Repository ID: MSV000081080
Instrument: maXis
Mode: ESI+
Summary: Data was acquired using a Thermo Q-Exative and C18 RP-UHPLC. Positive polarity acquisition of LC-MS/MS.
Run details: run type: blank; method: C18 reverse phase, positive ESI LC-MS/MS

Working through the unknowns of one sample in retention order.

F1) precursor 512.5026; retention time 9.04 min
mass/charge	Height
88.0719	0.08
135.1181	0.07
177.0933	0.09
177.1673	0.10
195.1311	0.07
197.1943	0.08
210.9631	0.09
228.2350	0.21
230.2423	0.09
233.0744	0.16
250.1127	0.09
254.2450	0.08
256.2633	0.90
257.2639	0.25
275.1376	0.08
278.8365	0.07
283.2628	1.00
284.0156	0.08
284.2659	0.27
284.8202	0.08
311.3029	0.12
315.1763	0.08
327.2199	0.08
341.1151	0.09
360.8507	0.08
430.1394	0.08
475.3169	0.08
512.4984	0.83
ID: Tentative composition C32H66NO3+.
Peak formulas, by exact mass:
  256.2633 C16H34NO+
  283.2628 C18H35O2+
  512.4984 C32H66NO3+ precursor

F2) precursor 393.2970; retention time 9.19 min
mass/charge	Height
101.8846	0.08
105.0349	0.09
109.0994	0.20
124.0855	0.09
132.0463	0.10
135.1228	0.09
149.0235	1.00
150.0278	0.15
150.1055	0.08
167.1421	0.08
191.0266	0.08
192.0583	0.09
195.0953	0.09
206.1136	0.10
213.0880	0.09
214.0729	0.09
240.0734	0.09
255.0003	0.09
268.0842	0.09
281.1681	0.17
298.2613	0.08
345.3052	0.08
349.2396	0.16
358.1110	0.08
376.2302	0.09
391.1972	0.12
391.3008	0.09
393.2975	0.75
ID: Tentative composition C22H42NaO4+. This spectrum alone may not be enough to confirm it.

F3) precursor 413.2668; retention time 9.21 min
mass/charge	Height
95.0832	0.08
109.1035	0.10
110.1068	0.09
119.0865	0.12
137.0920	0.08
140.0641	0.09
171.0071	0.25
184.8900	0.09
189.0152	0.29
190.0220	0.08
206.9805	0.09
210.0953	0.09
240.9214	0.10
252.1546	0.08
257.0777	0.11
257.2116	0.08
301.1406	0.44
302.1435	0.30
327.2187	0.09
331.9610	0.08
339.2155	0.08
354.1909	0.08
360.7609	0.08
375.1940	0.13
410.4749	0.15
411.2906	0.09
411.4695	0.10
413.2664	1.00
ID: Tentatively Diisooctyl phthalate, CC(C)CCCCCOC(=O)c1ccccc1C(=O)OCCCCCC(C)C or a related isomer (C24H38O4, [M+Na]+).

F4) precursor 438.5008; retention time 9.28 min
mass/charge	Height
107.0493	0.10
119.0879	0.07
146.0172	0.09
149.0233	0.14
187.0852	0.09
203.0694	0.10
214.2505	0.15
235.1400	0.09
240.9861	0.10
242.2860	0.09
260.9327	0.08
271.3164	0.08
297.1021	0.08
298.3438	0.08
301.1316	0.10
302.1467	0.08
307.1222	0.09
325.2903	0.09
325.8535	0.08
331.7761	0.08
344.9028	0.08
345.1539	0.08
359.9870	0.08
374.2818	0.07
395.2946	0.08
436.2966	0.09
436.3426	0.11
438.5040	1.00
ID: Tentative composition C30H64N+. A better scan would help confirm this.

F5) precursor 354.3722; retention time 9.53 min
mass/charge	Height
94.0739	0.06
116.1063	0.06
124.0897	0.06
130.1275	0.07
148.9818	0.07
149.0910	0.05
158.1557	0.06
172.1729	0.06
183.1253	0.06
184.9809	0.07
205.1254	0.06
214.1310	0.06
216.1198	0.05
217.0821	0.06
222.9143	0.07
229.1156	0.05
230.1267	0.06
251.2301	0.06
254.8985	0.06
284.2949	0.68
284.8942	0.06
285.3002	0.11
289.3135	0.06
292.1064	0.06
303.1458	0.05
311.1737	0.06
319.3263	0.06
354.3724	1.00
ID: Likely formula C23H47NO ([M+H]+, ion C23H48NO+).
Peak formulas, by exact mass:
  116.1063 C6H14NO+
  284.2949 C18H38NO+
  354.3724 C23H48NO+ precursor
Candidates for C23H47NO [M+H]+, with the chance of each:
  7% amylamine-C18:0, CCCCCCCCCCCCCCCCCC(=O)NCCCCC
  5% N-(3-methylbutyl)octadecanamide, CCCCCCCCCCCCCCCCCC(=O)NCCC(C)C
  88% other

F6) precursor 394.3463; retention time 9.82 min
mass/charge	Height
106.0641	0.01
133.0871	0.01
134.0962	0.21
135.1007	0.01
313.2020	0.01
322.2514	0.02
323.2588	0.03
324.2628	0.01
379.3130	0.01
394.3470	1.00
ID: Likely DODPA, CC(C)(C)CC(C)(C)c1ccc(Nc2ccc(C(C)(C)CC(C)(C)C)cc2)cc1 (C28H43N, [M+H]+).
Peak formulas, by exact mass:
  134.0962 C9H12N+
  322.2514 C23H32N+ (piece *C(C)(C)c1ccc(Nc2ccc(C(C)(C)CC(C)(C)C)cc2)cc1)
  394.3470 C28H44N+ precursor
Candidates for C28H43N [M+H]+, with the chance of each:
  71% DODPA, CC(C)(C)CC(C)(C)c1ccc(Nc2ccc(C(C)(C)CC(C)(C)C)cc2)cc1
  12% CCCCCC(C)(C)c1ccc(Nc2ccc(C(C)(C)CCCCC)cc2)cc1
  4% CCC(C)(C)C(C)(C)c1ccc(Nc2ccc(C(C)(C)C(C)(C)CC)cc2)cc1
  13% other

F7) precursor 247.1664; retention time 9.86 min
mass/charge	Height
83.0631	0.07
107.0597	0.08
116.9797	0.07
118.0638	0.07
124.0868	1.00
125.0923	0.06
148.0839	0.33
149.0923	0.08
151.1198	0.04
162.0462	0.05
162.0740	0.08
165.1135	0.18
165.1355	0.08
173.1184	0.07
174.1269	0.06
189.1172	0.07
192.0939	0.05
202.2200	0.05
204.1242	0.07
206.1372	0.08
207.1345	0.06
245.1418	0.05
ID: The ion is C12H19N6+. A better scan would help confirm this.
Peak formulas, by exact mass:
  107.0597 C6H7N2+
  118.0638 C8H8N+
  124.0868 C6H10N3+
  165.1135 C8H13N4+
  204.1242 C10H14N5+
  207.1345 C9H15N6+

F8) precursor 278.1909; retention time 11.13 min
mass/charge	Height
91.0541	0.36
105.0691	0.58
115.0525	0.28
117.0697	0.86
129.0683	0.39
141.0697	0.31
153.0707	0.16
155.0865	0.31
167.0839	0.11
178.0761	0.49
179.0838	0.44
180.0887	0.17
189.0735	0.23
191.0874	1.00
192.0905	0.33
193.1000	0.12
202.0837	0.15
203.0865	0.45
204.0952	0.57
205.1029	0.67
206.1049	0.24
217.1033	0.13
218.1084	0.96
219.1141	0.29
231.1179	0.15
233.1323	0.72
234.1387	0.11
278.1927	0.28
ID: The ion is C20H24N+. A better scan would help confirm this.
Peak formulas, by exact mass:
  91.0541 C7H7+
  105.0691 C8H9+
  117.0697 C9H9+
  141.0697 C11H9+
  153.0707 C12H9+
  155.0865 C12H11+
  167.0839 C13H11+
  179.0838 C14H11+
  193.1000 C15H13+
  233.1323 C18H17+
  278.1927 C20H24N+ precursor

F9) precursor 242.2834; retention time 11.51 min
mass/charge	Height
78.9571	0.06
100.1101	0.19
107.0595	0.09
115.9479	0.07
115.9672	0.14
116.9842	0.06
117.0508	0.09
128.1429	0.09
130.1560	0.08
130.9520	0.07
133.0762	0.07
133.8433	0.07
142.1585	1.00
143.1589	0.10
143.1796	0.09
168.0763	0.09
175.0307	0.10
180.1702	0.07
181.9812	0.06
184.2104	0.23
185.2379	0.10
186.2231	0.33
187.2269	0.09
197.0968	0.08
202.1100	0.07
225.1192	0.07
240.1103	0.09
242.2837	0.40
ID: [M]+ of C16H36N; best candidate, uncertain: Tetrabutylammonium, CCCC[N+](CCCC)(CCCC)CCCC. A better scan would help confirm this.
Peak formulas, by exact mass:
  128.1429 C8H18N+
  142.1585 C9H20N+
  143.1796 C10H23+
  242.2837 C16H36N+ precursor
Candidates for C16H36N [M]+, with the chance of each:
  52% Tetrabutylammonium, CCCC[N+](CCCC)(CCCC)CCCC
  4% tributyl(2-methylpropyl)azanium, CCCC[N+](CCCC)(CCCC)CC(C)C
  3% dibutyl-bis(2-methylpropyl)azanium, CCCC[N+](CCCC)(CC(C)C)CC(C)C
  41% other

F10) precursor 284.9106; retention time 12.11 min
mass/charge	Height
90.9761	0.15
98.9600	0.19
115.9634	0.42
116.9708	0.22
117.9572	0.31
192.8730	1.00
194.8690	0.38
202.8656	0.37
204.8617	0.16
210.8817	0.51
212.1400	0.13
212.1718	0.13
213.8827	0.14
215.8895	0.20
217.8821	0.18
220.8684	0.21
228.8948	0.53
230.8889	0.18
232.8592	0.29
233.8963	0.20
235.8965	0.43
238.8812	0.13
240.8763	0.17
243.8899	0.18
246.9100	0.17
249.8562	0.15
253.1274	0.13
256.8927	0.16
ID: Reads as inorganic or metal-containing ion. A better scan would help confirm this.

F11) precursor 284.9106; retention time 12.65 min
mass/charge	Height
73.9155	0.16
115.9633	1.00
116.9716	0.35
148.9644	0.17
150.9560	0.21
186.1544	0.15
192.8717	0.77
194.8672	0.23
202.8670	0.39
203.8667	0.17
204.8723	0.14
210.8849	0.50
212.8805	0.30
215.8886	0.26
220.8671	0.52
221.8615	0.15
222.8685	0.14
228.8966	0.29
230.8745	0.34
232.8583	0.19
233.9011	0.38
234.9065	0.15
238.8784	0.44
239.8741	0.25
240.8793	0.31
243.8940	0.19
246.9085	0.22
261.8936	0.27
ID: Reads as inorganic or metal-containing ion. A better scan would help confirm this.

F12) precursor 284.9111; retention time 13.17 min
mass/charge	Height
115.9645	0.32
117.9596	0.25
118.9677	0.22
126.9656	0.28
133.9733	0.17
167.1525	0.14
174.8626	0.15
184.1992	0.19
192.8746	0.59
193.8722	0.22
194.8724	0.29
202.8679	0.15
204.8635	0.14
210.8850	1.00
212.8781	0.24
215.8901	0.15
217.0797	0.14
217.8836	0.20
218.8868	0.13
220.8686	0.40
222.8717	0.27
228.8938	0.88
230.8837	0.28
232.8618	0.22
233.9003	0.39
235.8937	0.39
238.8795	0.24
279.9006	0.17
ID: Reads as inorganic or metal-containing ion. A better scan would help confirm this.

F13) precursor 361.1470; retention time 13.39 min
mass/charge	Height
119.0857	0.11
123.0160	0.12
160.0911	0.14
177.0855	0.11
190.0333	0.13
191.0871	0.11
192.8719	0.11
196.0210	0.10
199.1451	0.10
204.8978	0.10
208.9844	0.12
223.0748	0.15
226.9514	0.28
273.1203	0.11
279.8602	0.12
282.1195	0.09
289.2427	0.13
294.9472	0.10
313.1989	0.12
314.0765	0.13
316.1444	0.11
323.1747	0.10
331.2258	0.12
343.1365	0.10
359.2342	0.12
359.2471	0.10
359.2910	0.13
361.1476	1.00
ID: Mass differences fit H2O to 343.1365. Low-mass fragments fit 119.0857 C9H11+. No confident formula. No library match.

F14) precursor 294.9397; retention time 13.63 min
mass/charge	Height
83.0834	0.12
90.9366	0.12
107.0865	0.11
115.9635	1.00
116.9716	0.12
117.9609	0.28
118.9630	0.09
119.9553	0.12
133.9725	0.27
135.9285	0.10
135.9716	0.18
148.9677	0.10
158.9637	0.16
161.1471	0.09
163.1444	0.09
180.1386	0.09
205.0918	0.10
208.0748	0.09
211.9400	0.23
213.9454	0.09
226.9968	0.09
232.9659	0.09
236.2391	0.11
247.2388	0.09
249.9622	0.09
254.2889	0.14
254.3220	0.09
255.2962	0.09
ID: No confident formula. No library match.

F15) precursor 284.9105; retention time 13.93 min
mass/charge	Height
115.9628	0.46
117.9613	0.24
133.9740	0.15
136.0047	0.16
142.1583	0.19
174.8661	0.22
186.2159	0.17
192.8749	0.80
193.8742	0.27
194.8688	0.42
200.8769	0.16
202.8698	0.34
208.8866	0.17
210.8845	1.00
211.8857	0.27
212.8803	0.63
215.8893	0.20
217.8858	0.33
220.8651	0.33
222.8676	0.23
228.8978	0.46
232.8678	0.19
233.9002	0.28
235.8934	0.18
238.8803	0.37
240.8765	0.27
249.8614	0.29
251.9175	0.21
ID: Reads as inorganic or metal-containing ion. A better scan would help confirm this.

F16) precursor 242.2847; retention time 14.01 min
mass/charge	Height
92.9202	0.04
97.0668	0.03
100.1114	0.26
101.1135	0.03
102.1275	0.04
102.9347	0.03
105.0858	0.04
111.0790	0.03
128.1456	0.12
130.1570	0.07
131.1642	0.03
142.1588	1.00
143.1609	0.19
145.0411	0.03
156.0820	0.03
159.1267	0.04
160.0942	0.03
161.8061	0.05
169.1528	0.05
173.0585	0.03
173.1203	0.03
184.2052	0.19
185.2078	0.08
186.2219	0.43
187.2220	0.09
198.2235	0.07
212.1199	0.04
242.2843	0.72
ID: The ion is C16H36N+. Likely class: Organonitrogen compounds. A better scan would help confirm this.
Peak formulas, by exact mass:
  100.1114 C6H14N+
  102.1275 C6H16N+
  142.1588 C9H20N+
  184.2052 C12H26N+
  186.2219 C12H28N+
  242.2843 C16H36N+ precursor

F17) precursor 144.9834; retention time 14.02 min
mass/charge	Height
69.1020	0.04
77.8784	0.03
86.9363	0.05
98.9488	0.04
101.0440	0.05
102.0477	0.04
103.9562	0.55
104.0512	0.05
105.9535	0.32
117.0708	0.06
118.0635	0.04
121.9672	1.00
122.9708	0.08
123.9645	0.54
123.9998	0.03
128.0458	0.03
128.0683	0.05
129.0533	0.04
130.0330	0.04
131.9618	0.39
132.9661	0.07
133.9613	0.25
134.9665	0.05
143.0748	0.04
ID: Reads as inorganic or metal-containing ion.
